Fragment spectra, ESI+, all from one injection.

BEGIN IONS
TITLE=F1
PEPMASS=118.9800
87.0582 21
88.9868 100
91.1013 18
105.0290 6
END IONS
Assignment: Reads as inorganic or metal-containing ion. This scan alone may not settle the call. Retention 719 s.

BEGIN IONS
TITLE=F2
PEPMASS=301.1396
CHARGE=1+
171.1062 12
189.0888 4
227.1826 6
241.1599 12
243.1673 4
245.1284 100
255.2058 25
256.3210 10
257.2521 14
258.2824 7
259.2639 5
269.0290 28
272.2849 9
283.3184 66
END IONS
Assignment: Composition C16H22NaO4+; not identified further. This ion alone may not settle the call. Much of the strong signal is not assigned to this ion. Retention 713 s.

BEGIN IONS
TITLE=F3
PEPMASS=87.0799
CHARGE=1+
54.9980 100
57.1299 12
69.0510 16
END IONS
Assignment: Tentative composition C5H11O+. This scan alone may not settle the call. Much of the strong signal is not assigned to this ion. Retention 718 s.

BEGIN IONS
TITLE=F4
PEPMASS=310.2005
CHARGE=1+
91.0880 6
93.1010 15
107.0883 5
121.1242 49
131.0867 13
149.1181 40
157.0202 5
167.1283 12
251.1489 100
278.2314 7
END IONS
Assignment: Tentative composition C15H29NNaO4+. This ion alone may not settle the call. Retention 620 s.
Annotated peaks: 131.0867 C10H11+; 149.1181 C7H17O3+

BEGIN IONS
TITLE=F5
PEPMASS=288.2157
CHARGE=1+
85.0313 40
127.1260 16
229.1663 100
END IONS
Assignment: Tentative composition C15H30NO4+. This scan alone may not settle the call. Retention 625 s.

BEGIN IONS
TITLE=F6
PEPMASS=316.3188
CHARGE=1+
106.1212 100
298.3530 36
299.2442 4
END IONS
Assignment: Tentative composition C19H42NO2+. This scan alone may not settle the call. Much of the strong signal is not assigned to this ion. Retention 669 s.

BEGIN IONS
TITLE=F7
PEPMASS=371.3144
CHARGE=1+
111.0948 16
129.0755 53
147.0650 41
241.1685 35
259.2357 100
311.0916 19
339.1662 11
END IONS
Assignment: Tentative composition C22H43O4+. This scan alone may not settle the call. Much of the strong signal is not assigned to this ion. Retention 698 s.

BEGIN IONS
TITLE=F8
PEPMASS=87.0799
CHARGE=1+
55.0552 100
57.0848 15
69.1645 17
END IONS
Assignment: Likely formula C5H10O ([M+H]+, ion C5H11O+). Likely class: Organooxygen compounds. This scan alone may not settle the call. Retention 715 s.
Candidates for C5H10O [M+H]+, with the chance of each: 6% Pentanal, CCCCC=O; 5% 2-Pentanone, CCCC(C)=O; 4% Isovaleraldehyde, CC(C)CC=O; 85% something else
Annotated peaks: 55.0552 C4H7+ loss of CH4O

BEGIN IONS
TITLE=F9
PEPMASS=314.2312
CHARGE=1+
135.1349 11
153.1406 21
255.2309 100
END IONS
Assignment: Tentative composition C17H32NO4+. This scan alone may not settle the call. Retention 643 s.
Annotated peaks: 255.2309 C16H31O2+ loss of CHNO2

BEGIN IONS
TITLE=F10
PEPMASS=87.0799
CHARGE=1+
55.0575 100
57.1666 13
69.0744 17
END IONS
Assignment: Tentative composition C5H11O+. This scan alone may not settle the call. Much of the strong signal is not assigned to this ion. Retention 713 s.

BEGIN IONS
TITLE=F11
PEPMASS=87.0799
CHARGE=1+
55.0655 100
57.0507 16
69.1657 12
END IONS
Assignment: Tentative composition C5H11O+. This scan alone may not settle the call. Much of the strong signal is not assigned to this ion. Retention 723 s.

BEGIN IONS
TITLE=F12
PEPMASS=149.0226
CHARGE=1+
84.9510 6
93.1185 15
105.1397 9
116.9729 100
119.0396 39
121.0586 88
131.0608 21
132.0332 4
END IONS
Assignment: Tentative composition C8H5O3+. May be an in-source fragment. Much of the strong signal is not assigned to this ion. Retention 718 s.

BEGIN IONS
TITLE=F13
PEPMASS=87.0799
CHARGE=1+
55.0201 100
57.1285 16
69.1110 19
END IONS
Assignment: Composition C5H11O+; not identified further. This scan alone may not settle the call. Much of the strong signal is not assigned to this ion. Retention 714 s.

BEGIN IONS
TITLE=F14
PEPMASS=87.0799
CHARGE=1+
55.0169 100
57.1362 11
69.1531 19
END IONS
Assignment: Composition C5H11O+; not identified further. This scan alone may not settle the call. Much of the strong signal is not assigned to this ion. Retention 710 s.

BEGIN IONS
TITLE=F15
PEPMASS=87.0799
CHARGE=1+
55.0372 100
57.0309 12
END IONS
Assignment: Tentative composition C5H11O+. This scan alone may not settle the call. Much of the strong signal is not assigned to this ion. Retention 720 s.

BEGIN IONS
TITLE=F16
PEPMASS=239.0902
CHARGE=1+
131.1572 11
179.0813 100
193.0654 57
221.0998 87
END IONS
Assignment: Composition C12H15O5+; not identified further. This scan alone may not settle the call. Much of the strong signal is not assigned to this ion. Retention 626 s.

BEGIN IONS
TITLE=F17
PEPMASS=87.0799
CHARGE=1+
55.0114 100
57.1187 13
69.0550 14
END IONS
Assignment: Tentative composition C5H11O+. This scan alone may not settle the call. Much of the strong signal is not assigned to this ion. Retention 716 s.

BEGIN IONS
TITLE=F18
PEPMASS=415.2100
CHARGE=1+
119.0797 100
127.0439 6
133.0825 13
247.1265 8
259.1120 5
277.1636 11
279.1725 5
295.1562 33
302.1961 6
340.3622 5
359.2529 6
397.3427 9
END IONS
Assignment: Tentative composition C22H32NaO6+. This scan alone may not settle the call. Much of the strong signal is not assigned to this ion. Retention 688 s.

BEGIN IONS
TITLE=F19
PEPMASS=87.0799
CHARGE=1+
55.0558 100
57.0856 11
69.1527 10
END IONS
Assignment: Composition C5H11O+; not identified further. This scan alone may not settle the call. Retention 721 s.
Candidates for C5H10O [M+H]+, with the chance of each: 22% Isovaleraldehyde, CC(C)CC=O; 7% 2-methylbutanal, CCC(C)C=O; 5% 2-Pentanone, CCCC(C)=O; 3% 3-Pentanone, CCC(=O)CC; 63% something else
Annotated peaks: 55.0558 C4H7+ loss of CH4O

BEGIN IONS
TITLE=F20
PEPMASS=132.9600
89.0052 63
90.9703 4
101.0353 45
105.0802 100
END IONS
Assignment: Reads as inorganic or metal-containing ion. This scan alone may not settle the call. Retention 660 s.

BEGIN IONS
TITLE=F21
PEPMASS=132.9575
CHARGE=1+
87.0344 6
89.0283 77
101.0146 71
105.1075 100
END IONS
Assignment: Reads as inorganic or metal-containing ion. This scan alone may not settle the call. Retention 645 s.

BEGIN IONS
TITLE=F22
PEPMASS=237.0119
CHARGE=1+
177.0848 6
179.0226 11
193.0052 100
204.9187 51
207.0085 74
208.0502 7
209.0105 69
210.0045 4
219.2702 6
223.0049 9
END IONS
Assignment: Reads as inorganic or metal-containing ion. This scan alone may not settle the call. Retention 717 s.

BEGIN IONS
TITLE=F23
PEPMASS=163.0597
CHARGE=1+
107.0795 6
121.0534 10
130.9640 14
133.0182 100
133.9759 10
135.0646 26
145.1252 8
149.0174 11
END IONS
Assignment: Tentative composition C6H11O5+. This scan alone may not settle the call. Much of the strong signal is not assigned to this ion. Retention 628 s.

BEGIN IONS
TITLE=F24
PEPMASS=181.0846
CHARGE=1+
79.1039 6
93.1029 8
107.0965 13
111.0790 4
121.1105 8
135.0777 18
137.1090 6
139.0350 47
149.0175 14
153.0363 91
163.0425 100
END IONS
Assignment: Tentative composition C10H13O3+. This scan alone may not settle the call. Much of the strong signal is not assigned to this ion. Retention 666 s.

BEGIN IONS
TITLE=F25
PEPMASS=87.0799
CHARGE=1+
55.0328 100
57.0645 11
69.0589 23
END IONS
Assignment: Tentative composition C5H11O+. This scan alone may not settle the call. Much of the strong signal is not assigned to this ion. Retention 708 s.

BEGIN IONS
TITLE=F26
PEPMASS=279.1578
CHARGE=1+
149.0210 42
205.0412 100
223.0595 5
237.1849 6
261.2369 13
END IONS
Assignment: Composition C16H23O4+; not identified further. This scan alone may not settle the call. Much of the strong signal is not assigned to this ion. Retention 717 s.

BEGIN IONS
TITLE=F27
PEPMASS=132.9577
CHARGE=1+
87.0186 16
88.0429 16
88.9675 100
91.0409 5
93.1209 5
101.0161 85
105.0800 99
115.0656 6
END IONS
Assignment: Reads as inorganic or metal-containing ion. This scan alone may not settle the call. Retention 623 s.

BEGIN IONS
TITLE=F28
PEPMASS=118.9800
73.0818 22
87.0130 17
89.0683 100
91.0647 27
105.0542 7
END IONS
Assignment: Reads as inorganic or metal-containing ion. This scan alone may not settle the call. Retention 638 s.

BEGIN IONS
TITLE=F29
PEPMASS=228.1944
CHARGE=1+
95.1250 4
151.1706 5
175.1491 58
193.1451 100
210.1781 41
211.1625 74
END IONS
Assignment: Tentative composition C13H26NO2+. This scan alone may not settle the call. Retention 665 s.

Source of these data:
Organism or sample type: Homo sapiens
Instrument: LTQ Orbitrap Velos (Thermo Scientific)
Sample: material: maternal plasma
Project: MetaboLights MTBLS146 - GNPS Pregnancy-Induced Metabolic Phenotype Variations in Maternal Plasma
Tags: Homo sapiens
